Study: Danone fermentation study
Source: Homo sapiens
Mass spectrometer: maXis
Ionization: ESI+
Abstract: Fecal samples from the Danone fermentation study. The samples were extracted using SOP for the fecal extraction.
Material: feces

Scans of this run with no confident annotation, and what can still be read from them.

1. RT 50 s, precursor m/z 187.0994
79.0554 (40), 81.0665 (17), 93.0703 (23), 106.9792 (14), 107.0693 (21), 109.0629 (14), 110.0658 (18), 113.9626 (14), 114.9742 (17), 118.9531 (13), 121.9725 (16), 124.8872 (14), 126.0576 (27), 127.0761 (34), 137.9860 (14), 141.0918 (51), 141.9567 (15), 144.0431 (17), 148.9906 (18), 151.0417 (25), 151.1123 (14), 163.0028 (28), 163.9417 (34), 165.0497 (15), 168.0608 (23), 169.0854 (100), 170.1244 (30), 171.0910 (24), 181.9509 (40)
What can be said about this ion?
Low-mass fragments fit 93.0703 C7H9+. No confident formula. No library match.

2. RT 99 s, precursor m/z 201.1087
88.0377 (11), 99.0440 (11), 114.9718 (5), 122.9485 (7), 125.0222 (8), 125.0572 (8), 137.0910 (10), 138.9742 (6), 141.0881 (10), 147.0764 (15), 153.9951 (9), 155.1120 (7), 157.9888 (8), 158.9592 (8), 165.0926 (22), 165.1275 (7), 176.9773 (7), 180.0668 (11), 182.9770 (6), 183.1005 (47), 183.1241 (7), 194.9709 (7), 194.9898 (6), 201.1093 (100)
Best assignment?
Neutral losses: 3 H2O to 147.0764, C2H4O2 to 141.0881. No confident formula. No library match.

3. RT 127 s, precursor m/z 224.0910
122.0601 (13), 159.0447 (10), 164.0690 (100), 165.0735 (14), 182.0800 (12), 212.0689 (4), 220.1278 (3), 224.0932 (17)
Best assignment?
Tentative composition C11H14NO4+. This scan alone may not settle the call.
